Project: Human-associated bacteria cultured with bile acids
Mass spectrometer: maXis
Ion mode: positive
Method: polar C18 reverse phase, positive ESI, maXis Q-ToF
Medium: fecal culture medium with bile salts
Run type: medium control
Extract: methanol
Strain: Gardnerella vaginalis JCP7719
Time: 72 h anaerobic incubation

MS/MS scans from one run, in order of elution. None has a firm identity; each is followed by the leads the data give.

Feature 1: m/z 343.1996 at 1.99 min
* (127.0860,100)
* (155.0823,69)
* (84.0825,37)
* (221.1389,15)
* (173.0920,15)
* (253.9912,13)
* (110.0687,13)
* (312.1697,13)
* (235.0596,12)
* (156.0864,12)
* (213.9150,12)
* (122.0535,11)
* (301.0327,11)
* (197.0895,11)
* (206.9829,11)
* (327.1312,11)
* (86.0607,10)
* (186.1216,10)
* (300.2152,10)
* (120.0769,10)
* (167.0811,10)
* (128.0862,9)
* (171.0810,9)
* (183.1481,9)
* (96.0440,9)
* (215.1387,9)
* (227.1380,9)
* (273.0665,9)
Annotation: Tentative composition C15H27N4O5+. This scan alone may not settle the call.

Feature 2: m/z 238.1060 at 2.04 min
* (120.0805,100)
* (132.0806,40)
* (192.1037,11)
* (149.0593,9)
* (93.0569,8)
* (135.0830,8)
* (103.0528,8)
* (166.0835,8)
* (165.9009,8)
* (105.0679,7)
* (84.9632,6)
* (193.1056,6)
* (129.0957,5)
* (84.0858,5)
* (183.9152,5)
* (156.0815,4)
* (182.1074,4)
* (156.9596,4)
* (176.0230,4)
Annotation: C12H16NO4+; most likely C12H15NO4 as [M+H]+. No structure assigned. This scan alone may not settle the call.

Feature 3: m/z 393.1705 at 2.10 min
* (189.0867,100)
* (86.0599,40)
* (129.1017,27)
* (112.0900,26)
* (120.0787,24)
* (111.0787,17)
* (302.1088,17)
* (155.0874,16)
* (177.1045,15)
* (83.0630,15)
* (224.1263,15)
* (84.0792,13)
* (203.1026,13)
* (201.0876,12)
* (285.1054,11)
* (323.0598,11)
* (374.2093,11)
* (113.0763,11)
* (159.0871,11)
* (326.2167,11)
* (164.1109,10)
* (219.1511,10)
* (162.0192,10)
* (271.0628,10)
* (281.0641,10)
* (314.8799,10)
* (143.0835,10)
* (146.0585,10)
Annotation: Low-mass fragments fit 86.0599 C4H8NO+.

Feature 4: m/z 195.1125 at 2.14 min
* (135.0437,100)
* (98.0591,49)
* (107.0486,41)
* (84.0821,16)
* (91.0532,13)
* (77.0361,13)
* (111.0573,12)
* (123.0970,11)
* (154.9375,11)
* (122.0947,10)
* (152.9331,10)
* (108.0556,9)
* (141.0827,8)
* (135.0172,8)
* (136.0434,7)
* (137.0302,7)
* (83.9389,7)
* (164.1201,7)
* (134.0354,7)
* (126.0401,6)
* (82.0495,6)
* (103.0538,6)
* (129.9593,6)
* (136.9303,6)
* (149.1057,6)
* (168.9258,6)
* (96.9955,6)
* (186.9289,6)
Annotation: C10H15N2O2+; most likely C10H14N2O2 as [M+H]+. No structure assigned.

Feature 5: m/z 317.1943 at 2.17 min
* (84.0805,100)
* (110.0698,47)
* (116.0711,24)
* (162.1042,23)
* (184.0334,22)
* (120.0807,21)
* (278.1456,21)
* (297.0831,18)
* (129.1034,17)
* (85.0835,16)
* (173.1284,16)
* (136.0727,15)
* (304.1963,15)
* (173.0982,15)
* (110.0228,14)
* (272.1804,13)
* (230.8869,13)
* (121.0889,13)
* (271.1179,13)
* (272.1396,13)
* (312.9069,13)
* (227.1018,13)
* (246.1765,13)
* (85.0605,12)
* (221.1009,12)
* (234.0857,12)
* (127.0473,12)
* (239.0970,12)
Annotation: Low-mass fragments fit 120.0807 C8H10N+, 116.0711 C5H10NO2+, 110.0228 C5H4NO2+, 84.0805 C5H10N+. Commonly read as 120.0807 (phenylalanine immonium), 84.0805 (lysine or pipecolate immonium), though other structures fit.

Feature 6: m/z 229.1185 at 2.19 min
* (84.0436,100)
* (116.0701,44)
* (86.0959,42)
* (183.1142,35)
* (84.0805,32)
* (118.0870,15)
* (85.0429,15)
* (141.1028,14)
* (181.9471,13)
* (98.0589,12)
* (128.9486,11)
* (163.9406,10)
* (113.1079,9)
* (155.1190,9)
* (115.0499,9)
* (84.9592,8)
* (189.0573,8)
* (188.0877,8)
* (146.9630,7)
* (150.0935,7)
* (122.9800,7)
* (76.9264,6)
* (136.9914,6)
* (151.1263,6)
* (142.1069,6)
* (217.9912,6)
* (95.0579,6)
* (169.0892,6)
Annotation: Main product ions: 116.0701 C5H10NO2+, 84.0436 C4H6NO+. C10H17N2O4+; most likely C10H16N2O4 as [M+H]+. No structure assigned. Class: Carboxylic acids and derivatives.
Structure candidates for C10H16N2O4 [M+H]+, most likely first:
- 23% Pyroglutamylvaline, CC(C)C(NC(=O)C1CCC(=O)N1)C(=O)O
- 77% none of these

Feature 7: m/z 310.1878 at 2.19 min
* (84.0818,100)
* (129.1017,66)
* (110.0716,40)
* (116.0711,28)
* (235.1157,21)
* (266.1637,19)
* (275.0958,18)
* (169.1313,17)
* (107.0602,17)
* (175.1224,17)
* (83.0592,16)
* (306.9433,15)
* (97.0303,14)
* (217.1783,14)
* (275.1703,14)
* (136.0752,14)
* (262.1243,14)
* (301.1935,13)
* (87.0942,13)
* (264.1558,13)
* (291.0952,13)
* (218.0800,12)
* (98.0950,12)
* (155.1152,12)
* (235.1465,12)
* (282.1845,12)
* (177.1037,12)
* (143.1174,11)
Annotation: Low-mass fragments fit 116.0711 C5H10NO2+, 107.0602 C6H7N2+.

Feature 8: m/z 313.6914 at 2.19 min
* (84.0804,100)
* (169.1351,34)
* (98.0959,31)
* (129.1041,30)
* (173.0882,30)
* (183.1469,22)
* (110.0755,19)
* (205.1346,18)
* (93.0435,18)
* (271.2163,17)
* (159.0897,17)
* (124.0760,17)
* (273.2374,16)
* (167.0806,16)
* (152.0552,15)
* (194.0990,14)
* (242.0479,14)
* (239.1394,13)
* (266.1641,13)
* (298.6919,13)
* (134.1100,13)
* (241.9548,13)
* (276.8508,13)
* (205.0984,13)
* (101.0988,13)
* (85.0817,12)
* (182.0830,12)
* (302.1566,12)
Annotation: Low-mass fragments fit 98.0959 C6H12N+, 84.0804 C5H10N+. Commonly read as 84.0804 (lysine or pipecolate immonium), though other structures fit.

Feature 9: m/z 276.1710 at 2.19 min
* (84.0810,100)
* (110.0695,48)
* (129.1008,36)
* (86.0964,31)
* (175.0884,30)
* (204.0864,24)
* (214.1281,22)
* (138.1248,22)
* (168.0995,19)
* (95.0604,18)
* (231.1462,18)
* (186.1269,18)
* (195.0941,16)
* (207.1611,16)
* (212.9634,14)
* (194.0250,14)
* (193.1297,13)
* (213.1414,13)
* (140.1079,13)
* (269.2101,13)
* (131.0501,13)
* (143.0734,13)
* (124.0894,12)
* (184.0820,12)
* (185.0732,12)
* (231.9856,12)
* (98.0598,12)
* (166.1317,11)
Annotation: Assigned ions: 86.0964 C5H12N+, 84.0810 C5H10N+. Tentative composition C15H22N3O2+. Some main peaks are unassigned, so the spectrum may be mixed.

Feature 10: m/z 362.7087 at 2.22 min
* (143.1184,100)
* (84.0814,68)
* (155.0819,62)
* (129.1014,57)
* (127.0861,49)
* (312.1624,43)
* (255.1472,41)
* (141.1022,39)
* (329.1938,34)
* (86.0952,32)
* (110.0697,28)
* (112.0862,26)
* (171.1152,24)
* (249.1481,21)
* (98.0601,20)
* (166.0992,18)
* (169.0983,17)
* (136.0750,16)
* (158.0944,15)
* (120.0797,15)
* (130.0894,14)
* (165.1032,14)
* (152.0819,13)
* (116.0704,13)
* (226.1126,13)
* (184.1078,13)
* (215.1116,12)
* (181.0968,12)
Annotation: Low-mass fragments fit 143.1184 C7H15N2O+, 116.0704 C5H10NO2+, 112.0862 C5H10N3+, 84.0814 C5H10N+. Commonly read as 84.0814 (lysine or pipecolate immonium), though other structures fit.

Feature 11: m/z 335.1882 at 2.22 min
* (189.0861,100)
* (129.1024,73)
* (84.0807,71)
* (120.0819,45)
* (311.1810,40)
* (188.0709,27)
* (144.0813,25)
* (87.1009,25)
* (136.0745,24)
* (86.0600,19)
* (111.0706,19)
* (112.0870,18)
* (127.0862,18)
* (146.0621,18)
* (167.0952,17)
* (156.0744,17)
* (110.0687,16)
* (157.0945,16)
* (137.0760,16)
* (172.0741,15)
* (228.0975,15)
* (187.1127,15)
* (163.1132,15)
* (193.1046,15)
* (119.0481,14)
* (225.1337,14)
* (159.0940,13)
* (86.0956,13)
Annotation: Low-mass fragments fit 144.0813 C10H10N+, 129.1024 C6H13N2O+, 86.0956 C5H12N+, 86.0600 C4H8NO+, 84.0807 C5H10N+. Commonly read as 84.0807 (lysine or pipecolate immonium), though other structures fit.

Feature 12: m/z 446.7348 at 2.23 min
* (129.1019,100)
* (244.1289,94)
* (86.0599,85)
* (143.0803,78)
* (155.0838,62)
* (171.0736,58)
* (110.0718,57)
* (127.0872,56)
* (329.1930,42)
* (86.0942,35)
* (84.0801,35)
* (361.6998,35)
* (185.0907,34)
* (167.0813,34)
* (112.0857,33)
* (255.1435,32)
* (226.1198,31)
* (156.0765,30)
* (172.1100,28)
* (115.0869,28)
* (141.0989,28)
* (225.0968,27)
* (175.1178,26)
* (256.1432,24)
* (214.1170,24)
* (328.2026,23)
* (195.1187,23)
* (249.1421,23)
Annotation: Low-mass fragments fit 156.0765 C6H10N3O2+, 127.0872 C6H11N2O+, 115.0869 C5H11N2O+, 86.0599 C4H8NO+, 84.0801 C5H10N+. Commonly read as 84.0801 (lysine or pipecolate immonium), though other structures fit.

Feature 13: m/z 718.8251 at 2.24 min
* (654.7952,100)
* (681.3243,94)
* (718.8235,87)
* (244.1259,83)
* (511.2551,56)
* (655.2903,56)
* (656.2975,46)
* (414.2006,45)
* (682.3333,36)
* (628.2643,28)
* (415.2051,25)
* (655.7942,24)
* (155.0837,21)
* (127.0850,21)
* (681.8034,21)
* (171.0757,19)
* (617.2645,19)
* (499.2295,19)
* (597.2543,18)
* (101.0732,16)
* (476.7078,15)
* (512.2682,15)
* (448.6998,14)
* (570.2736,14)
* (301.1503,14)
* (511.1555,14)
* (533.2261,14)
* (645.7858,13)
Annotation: Low-mass fragments fit 171.0757 C7H11N2O3+.

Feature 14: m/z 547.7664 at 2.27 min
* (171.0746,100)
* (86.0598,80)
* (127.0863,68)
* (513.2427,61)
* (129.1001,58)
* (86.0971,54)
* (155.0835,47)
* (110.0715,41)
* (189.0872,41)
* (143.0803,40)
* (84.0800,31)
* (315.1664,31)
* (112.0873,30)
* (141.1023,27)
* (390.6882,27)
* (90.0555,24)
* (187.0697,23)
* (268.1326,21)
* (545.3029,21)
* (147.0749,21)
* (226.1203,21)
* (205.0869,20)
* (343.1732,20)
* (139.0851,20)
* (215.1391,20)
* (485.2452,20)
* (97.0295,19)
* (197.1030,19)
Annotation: Low-mass fragments fit 90.0555 C3H8NO2+, 86.0971 C5H12N+, 86.0598 C4H8NO+, 84.0800 C5H10N+. Commonly read as 86.0971 (leucine or isoleucine immonium), 84.0800 (lysine or pipecolate immonium), though other structures fit.

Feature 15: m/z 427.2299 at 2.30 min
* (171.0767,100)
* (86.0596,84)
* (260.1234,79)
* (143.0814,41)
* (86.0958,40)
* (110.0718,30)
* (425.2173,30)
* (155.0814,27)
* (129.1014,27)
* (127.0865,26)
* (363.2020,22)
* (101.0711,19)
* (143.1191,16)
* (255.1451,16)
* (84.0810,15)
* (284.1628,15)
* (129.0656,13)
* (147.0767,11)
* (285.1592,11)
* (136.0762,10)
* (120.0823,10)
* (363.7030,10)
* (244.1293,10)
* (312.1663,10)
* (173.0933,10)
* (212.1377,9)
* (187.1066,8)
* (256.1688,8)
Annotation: Low-mass fragments fit 143.0814 C6H11N2O2+, 136.0762 C8H10NO+, 129.0656 C5H9N2O2+, 101.0711 C4H9N2O+, 86.0958 C5H12N+, 86.0596 C4H8NO+, 84.0810 C5H10N+. Commonly read as 86.0958 (leucine or isoleucine immonium), 84.0810 (lysine or pipecolate immonium), though other structures fit.

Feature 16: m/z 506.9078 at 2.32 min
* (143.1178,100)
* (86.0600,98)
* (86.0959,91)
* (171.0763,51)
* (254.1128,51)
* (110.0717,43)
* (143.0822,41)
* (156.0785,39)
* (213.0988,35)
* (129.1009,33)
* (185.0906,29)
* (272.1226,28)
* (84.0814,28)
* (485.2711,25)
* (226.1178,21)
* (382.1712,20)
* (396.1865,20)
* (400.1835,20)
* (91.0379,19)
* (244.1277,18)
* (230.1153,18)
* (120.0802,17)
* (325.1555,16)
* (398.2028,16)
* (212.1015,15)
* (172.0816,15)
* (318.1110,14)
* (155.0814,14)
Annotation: Low-mass fragments fit 171.0763 C7H11N2O3+, 120.0802 C8H10N+, 86.0959 C5H12N+, 86.0600 C4H8NO+, 84.0814 C5H10N+. Commonly read as 120.0802 (phenylalanine immonium), 86.0959 (leucine or isoleucine immonium), 84.0814 (lysine or pipecolate immonium), though other structures fit.

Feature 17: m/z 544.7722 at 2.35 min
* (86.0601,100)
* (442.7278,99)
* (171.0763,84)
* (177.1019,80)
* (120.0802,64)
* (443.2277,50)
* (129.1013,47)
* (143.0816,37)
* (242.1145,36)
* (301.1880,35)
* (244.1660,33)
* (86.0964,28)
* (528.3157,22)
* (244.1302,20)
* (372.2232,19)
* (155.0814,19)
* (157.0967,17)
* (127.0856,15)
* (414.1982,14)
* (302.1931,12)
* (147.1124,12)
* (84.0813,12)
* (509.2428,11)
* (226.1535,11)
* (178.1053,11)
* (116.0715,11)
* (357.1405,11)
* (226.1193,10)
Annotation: Low-mass fragments fit 171.0763 C7H11N2O3+, 147.1124 C6H15N2O2+, 120.0802 C8H10N+, 116.0715 C5H10NO2+, 86.0964 C5H12N+, 86.0601 C4H8NO+, 84.0813 C5H10N+. Commonly read as 120.0802 (phenylalanine immonium), 86.0964 (leucine or isoleucine immonium), though other structures fit.

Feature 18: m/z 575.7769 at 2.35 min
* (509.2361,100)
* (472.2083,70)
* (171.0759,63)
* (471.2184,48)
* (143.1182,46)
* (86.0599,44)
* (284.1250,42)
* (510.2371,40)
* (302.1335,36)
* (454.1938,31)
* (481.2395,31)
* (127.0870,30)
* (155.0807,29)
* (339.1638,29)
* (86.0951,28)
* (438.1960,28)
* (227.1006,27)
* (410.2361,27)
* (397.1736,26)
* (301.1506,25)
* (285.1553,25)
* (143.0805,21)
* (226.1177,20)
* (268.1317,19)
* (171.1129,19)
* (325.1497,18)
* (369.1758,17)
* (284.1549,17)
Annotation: Low-mass fragments fit 171.0759 C7H11N2O3+, 143.1182 C7H15N2O+, 127.0870 C6H11N2O+, 86.0599 C4H8NO+.

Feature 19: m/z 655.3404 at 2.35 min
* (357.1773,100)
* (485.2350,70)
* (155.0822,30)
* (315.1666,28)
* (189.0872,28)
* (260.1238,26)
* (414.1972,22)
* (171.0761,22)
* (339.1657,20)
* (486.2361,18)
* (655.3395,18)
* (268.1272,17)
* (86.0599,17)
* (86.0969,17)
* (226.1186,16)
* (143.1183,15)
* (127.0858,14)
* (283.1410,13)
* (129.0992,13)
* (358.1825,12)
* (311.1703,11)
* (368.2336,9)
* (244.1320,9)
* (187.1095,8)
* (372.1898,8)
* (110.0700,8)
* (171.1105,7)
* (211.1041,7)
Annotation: Tentative composition C28H47N8O10+.
